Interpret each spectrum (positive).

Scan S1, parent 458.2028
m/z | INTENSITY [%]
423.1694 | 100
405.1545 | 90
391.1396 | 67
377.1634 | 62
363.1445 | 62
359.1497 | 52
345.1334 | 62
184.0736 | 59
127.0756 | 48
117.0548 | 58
By mass alone: 127.0756 C7H11O2+, 117.0548 C5H9O3+. RT 5.2 min.

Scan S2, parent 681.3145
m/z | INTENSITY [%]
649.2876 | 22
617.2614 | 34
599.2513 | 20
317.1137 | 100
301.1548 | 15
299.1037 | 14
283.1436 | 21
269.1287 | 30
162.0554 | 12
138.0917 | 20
By mass alone: 138.0917 C8H12NO+. RT 5.3 min.

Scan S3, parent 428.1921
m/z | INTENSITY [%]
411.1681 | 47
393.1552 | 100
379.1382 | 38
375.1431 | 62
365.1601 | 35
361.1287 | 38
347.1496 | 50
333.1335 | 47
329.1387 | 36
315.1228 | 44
No annotation. RT 5.3 min.

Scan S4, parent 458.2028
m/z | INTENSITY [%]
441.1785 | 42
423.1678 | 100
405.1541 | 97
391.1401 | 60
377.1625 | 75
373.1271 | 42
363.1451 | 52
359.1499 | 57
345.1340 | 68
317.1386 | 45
No confident match or formula. RT 5.3 min.

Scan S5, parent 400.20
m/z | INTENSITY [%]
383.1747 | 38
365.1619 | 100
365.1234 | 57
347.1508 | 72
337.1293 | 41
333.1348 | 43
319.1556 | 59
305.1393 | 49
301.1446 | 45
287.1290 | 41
Not annotated. RT 5.3 min.

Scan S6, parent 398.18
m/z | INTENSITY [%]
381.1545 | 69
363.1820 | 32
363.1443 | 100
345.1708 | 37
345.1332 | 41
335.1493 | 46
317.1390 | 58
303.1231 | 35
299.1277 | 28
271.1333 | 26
No annotation. RT 5.3 min.

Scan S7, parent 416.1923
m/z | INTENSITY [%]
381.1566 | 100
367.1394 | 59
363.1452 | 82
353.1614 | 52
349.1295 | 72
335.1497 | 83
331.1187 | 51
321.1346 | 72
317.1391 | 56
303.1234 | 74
No confident match or formula. RT 5.4 min.

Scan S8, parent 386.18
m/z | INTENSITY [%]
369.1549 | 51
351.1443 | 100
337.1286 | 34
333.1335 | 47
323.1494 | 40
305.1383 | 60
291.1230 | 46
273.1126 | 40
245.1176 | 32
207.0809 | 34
Unassigned. RT 5.4 min.

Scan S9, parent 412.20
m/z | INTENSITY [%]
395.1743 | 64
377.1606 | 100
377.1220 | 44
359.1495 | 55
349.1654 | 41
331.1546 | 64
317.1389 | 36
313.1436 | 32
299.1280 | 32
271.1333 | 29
No annotation. RT 5.4 min.

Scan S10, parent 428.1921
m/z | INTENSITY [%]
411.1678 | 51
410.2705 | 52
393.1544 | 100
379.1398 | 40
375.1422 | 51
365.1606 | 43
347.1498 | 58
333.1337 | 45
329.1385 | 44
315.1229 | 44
No confident match or formula. RT 5.5 min.

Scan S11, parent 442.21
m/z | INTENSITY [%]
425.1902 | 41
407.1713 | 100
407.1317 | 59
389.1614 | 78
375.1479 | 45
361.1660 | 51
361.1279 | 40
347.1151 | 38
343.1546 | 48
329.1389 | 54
No confident match or formula. RT 5.5 min.

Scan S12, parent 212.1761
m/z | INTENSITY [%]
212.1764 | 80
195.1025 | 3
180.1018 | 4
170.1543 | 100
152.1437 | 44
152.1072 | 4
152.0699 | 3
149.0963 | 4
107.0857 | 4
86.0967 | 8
By mass alone: 170.1543 C10H20NO+, 152.1437 C10H18N+, 86.0967 C5H12N+. RT 5.5 min.

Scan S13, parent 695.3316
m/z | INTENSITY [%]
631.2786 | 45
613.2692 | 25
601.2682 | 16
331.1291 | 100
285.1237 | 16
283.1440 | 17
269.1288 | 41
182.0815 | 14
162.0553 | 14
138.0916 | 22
By mass alone: 138.0916 C8H12NO+. RT 5.5 min.

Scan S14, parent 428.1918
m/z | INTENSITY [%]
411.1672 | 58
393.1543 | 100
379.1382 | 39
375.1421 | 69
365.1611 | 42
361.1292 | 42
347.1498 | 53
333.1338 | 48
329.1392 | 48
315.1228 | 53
Not annotated. RT 5.6 min.

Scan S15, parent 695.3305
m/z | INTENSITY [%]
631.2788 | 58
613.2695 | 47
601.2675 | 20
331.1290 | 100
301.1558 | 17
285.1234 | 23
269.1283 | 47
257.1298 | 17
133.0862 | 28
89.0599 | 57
By mass alone: 133.0862 C6H13O3+, 89.0599 C4H9O2+. RT 5.6 min.

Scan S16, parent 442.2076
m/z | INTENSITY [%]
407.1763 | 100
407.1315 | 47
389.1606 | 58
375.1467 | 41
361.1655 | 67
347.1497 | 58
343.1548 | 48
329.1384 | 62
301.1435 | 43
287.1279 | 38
Not annotated. RT 5.6 min.

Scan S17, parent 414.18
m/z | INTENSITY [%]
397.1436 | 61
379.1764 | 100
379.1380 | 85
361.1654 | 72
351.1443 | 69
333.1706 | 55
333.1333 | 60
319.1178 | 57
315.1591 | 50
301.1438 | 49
Reads as metal adduct ion. RT 5.6 min.

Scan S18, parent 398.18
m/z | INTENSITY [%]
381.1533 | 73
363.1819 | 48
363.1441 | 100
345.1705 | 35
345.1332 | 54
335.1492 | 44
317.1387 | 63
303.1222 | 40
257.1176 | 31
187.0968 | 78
Unassigned. RT 5.6 min.

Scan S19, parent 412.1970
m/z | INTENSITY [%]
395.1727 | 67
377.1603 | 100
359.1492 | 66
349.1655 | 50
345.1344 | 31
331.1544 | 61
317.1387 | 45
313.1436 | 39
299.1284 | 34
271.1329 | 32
No confident match or formula. RT 5.6 min.

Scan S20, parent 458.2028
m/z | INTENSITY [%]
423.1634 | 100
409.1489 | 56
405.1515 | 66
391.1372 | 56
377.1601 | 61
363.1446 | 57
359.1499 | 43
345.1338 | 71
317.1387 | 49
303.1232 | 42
No confident match or formula. RT 5.7 min.

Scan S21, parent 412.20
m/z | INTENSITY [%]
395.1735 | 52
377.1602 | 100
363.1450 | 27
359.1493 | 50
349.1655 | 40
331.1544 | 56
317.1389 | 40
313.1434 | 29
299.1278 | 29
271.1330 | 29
No annotation. RT 5.8 min.

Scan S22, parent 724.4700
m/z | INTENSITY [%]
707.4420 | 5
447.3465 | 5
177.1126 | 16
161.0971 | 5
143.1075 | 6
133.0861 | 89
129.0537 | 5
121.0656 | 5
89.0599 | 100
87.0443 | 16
By mass alone: 133.0861 C6H13O3+, 89.0599 C4H9O2+, 87.0443 C4H7O2+. RT 5.8 min.

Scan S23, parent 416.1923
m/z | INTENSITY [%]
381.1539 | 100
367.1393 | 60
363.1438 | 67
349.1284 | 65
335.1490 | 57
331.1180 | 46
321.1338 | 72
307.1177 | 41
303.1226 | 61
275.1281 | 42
Not annotated. RT 5.8 min.

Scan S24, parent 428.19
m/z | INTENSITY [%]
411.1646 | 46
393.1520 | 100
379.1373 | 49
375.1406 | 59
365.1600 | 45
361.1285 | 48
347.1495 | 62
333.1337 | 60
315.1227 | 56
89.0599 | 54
By mass alone: 89.0599 C4H9O2+. RT 5.8 min.

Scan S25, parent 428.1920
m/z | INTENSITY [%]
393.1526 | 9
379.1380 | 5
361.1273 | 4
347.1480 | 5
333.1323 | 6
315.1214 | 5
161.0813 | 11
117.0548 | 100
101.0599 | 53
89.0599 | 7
By mass alone: 161.0813 C7H13O4+, 117.0548 C5H9O3+, 101.0599 C5H9O2+, 89.0599 C4H9O2+. RT 5.9 min.

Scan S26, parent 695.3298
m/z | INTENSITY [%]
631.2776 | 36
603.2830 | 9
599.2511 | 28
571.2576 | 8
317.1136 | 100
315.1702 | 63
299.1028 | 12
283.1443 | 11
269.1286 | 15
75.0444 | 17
By mass alone: 75.0444 C3H7O2+. RT 5.9 min.

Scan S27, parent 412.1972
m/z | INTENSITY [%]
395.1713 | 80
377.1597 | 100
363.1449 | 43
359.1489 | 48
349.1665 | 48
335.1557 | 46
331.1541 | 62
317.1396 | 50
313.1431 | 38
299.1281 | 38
Unassigned. RT 6.0 min.

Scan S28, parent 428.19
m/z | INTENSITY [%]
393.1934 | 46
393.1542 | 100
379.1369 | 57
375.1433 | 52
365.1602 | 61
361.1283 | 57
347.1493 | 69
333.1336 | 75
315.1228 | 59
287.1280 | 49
No confident match or formula. RT 6.1 min.

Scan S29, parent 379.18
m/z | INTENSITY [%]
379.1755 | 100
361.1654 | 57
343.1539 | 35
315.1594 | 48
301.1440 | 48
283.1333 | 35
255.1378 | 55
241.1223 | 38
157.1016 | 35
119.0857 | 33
Likely calcium adduct ion: CaC16H34NO4Cl+. RT 6.1 min.

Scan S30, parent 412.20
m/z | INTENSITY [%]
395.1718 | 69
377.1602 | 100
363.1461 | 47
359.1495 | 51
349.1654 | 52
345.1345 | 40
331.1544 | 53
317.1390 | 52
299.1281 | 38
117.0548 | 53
By mass alone: 117.0548 C5H9O3+. RT 6.1 min.

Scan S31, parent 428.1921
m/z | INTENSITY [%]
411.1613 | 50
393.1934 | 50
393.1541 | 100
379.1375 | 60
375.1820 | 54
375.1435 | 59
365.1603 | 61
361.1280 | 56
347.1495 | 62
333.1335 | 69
No annotation. RT 6.2 min.

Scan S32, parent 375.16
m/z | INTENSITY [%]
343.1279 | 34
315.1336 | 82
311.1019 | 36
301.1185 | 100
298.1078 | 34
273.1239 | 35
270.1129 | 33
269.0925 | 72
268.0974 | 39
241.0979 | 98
Reads as metal adduct ion. RT 6.2 min.

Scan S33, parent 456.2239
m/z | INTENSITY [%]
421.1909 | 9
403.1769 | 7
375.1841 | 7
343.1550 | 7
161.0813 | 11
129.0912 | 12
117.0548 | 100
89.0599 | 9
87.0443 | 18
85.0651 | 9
By mass alone: 161.0813 C7H13O4+, 129.0912 C7H13O2+, 117.0548 C5H9O3+, 89.0599 C4H9O2+, 87.0443 C4H7O2+, 85.0651 C5H9O+. RT 6.2 min.

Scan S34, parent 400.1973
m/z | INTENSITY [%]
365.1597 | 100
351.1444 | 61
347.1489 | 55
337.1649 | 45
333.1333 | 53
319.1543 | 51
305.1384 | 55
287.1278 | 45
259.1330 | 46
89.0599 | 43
By mass alone: 89.0599 C4H9O2+. RT 6.2 min.

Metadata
Source given for the study: environmental samples
Acquired on: Q Exactive
Sample: setting: coral reef, Moorea; extract: solid-phase extraction (PPL); material: reef seawater dissolved organic matter (PPL extract)
Study: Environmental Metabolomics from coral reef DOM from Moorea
